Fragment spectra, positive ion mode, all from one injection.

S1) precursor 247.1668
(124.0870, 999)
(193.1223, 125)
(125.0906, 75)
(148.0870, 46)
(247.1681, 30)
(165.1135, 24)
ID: Best ion formula, uncertain: C12H19N6+. Estimated probability 0.74. It comes off at 5.2 min.
Peak formulas, by exact mass: m/z 247.1681 C12H19N6+ (precursor); m/z 148.0870 C8H10N3+ (C4H9N3 lost); m/z 124.0870 C6H10N3+

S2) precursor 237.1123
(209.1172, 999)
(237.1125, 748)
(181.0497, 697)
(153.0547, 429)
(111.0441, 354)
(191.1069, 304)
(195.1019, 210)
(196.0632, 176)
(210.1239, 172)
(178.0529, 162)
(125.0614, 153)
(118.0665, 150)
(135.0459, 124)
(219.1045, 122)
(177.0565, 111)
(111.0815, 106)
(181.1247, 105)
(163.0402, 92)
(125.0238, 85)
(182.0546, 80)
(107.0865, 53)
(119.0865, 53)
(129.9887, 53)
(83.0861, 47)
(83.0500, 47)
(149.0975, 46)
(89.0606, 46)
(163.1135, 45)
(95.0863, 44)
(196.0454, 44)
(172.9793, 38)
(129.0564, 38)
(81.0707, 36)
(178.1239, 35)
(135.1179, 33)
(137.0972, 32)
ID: Ion formula C13H17O4+; adduct and structure open. This scan alone may not settle the call. Estimated probability 0.98. It comes off at 5.3 min.
Peak formulas, by exact mass: m/z 237.1125 C13H17O4+ (precursor); m/z 209.1172 C12H17O3+ (CO lost); m/z 195.1019 C11H15O3+ (C2H2O lost); m/z 191.1069 C12H15O2+ (CH2O2 lost); m/z 181.0497 C9H9O4+ (C4H8 lost); m/z 153.0547 C8H9O3+ (C5H8O lost); m/z 125.0238 C6H5O3+; m/z 119.0865 C9H11+; m/z 111.0441 C6H7O2+; m/z 107.0865 C8H11+; m/z 95.0863 C7H11+; m/z 89.0606 C4H9O2+; m/z 83.0861 C6H11+; m/z 83.0500 C5H7O+

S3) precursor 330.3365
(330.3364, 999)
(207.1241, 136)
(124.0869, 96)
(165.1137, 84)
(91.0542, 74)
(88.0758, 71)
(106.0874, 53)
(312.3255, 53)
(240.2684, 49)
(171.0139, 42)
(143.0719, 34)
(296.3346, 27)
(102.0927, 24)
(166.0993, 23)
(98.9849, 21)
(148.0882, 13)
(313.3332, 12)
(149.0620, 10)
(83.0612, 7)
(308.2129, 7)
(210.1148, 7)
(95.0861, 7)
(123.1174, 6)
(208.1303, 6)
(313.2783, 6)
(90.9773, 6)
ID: Ion formula C20H44NO2+; adduct and structure open. This scan alone may not settle the call. It comes off at 5.2 min.

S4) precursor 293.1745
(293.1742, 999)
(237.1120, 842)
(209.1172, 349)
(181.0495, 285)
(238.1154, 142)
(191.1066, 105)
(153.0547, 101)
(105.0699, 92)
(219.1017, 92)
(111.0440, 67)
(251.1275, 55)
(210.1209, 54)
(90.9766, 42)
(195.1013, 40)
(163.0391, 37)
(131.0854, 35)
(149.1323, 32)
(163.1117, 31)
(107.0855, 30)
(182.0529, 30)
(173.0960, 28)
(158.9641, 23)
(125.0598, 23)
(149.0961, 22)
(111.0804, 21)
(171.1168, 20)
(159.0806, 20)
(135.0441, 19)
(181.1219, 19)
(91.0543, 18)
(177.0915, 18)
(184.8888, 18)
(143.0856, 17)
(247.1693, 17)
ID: Ion C17H25O4+, likely [M+H]+ of C17H24O4; structure open. Estimated probability 0.81. It comes off at 5.3 min.
Peak formulas, by exact mass: m/z 293.1742 C17H25O4+ (precursor); m/z 251.1275 C14H19O4+ (C3H6 lost); m/z 237.1120 C13H17O4+ (C4H8 lost); m/z 219.1017 C13H15O3+ (C4H10O lost); m/z 209.1172 C12H17O3+ (C5H8O lost); m/z 195.1013 C11H15O3+ (C6H10O lost); m/z 191.1066 C12H15O2+; m/z 181.0495 C9H9O4+; m/z 163.0391 C9H7O3+; m/z 153.0547 C8H9O3+; m/z 131.0854 C10H11+; m/z 111.0440 C6H7O2+; m/z 105.0699 C8H9+

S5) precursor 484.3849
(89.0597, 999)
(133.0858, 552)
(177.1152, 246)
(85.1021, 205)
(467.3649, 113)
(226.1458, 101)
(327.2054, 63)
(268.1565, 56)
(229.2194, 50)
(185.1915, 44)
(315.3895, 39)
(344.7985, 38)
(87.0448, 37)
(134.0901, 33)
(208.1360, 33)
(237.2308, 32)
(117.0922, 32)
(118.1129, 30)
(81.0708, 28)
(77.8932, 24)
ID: Ion formula C24H54NO8+; adduct and structure open. Likely class: Organooxygen compounds. This scan alone may not settle the call. Estimated probability 0.97. It comes off at 5.2 min.
Peak formulas, by exact mass: m/z 177.1152 C11H15NO+•; m/z 133.0858 C6H13O3+; m/z 89.0597 C4H9O2+; m/z 85.1021 C6H13+

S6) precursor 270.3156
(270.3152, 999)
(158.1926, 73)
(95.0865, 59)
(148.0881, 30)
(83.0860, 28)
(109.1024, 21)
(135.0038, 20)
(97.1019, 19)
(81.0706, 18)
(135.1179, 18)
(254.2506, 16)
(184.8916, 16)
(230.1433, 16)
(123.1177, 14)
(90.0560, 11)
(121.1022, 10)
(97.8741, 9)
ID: Ion formula C18H40N+; adduct and structure open. It comes off at 5.2 min.

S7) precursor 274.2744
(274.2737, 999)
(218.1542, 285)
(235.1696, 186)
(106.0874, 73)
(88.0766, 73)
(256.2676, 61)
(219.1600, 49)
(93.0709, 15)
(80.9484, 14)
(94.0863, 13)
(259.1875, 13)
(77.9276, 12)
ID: Ion formula C16H36NO2+; adduct and structure open. It comes off at 5.3 min.

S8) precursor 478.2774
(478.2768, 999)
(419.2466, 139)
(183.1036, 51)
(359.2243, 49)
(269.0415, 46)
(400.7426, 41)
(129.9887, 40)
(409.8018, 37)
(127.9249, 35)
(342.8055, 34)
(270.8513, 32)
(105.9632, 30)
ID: Best ion formula, uncertain: C24H41NNaO7+. This ion alone may not settle the call. It comes off at 5.3 min.

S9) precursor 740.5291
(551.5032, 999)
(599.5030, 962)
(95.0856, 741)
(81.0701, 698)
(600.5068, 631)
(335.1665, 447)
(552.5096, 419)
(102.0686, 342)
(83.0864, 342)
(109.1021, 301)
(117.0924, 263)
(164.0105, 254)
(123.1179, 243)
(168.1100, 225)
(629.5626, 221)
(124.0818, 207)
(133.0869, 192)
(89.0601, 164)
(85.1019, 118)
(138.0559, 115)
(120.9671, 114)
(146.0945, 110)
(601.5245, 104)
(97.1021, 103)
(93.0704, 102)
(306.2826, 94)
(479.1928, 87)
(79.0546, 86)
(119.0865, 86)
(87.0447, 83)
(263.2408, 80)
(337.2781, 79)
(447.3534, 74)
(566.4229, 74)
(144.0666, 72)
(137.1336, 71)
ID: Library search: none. Candidate ion formulas, none certain: C39H75NNaO10+ (score 0.14, explains 56%). It comes off at 5.3 min.

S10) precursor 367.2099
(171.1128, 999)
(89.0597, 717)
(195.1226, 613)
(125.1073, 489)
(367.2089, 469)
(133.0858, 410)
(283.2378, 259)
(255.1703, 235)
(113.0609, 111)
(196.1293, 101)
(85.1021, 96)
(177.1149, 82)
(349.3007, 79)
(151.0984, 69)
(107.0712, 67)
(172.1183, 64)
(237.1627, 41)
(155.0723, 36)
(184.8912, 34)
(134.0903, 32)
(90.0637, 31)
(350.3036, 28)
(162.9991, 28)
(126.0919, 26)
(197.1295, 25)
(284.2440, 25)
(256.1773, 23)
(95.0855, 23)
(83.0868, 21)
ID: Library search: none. No confident formula. It comes off at 5.3 min.

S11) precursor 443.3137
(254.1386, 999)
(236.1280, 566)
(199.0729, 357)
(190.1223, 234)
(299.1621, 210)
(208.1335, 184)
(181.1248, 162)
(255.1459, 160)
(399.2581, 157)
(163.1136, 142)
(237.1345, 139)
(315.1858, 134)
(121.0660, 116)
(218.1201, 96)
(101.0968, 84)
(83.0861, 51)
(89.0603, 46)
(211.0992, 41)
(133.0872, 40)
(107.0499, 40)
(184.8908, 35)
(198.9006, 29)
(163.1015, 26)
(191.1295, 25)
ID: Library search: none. No confident formula. It comes off at 5.3 min.

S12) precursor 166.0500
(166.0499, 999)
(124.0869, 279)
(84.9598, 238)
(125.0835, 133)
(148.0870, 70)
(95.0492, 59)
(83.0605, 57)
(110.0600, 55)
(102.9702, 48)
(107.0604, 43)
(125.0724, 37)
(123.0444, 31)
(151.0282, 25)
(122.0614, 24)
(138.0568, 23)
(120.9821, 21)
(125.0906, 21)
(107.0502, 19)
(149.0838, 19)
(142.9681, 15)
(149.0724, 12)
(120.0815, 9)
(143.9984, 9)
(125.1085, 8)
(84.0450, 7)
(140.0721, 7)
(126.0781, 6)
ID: Ion formula C8H8NO3+; adduct and structure open. This scan alone may not settle the call. It comes off at 5.3 min.

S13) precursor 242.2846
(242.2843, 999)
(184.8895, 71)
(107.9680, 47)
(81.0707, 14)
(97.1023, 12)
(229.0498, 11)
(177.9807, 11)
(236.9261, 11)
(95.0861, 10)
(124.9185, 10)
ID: Ion formula C16H36N+; adduct and structure open. This scan alone may not settle the call. It comes off at 5.1 min.

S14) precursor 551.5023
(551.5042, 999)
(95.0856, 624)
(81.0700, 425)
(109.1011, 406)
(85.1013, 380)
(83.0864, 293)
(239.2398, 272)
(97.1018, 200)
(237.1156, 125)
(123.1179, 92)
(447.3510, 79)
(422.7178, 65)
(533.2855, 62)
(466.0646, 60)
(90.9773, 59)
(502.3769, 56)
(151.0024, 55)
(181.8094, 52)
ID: Best ion formula, uncertain: C35H67O4+. Likely class: Glycerolipids. This scan alone may not settle the call. Estimated probability 0.88. It comes off at 5.3 min.
Peak formulas, by exact mass: m/z 551.5042 C35H67O4+ (precursor); m/z 109.1011 C8H13+; m/z 97.1018 C7H13+; m/z 95.0856 C7H11+; m/z 85.1013 C6H13+; m/z 83.0864 C6H11+; m/z 81.0700 C6H9+

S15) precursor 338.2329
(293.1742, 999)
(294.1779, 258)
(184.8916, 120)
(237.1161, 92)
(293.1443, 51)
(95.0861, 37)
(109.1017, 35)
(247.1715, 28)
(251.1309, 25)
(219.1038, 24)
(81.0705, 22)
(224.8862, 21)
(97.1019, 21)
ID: Best ion formula, uncertain: C19H32NO4+. This ion alone may not settle the call. Estimated probability 0.65. It comes off at 5.3 min.
Peak formulas, by exact mass: m/z 293.1742 C17H25O4+ (C2H7N lost)

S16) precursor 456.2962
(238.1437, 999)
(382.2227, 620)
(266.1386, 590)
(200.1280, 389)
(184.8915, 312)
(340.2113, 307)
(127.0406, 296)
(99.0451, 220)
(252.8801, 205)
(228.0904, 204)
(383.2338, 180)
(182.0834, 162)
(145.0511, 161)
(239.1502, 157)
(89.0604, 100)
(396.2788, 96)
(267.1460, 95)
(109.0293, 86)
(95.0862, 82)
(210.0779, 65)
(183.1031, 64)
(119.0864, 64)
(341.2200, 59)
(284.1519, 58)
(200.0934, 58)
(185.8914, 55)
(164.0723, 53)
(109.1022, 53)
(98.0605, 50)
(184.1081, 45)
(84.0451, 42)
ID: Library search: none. No confident formula. It comes off at 5.3 min.

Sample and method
Organism or sample type: Zea mays
MS platform: Q-Exactive
Study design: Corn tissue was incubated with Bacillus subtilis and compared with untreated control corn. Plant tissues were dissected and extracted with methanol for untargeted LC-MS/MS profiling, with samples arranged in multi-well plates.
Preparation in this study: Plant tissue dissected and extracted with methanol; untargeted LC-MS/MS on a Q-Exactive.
Treatment: untreated control
Extract: methanol
Material: corn plant tissue
Dataset: Corn-Bacillus Interaction V
